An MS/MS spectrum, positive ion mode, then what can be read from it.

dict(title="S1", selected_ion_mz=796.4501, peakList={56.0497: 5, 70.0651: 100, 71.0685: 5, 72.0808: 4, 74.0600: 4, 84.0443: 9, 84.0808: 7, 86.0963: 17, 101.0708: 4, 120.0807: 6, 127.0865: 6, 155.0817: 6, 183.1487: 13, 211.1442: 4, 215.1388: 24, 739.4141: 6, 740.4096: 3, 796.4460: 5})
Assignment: Low-mass fragments fit 155.0817 C7H11N2O2+, 127.0865 C6H11N2O+, 120.0807 C8H10N+, 86.0963 C5H12N+, 84.0808 C5H10N+, 84.0443 C4H6NO+, 70.0651 C4H8N+. Possible markers: 86.0963 (leucine or isoleucine immonium), 70.0651 (proline immonium). RT = 5.1 min

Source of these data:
Organism or sample type: Pseudomonas aeruginosa
Acquired on: Q Exactive
Preparation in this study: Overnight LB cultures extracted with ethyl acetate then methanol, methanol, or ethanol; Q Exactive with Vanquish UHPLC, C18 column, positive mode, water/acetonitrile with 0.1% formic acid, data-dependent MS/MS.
Run details: strain: isolate VVP11; extract: methanol; health: cystic fibrosis clinical isolate; material: culture; medium: Lysogeny Broth (LB)
Study: P aeruginosa specialized metabolome
Tags: cystic fibrosis, pseudomonas
Accession: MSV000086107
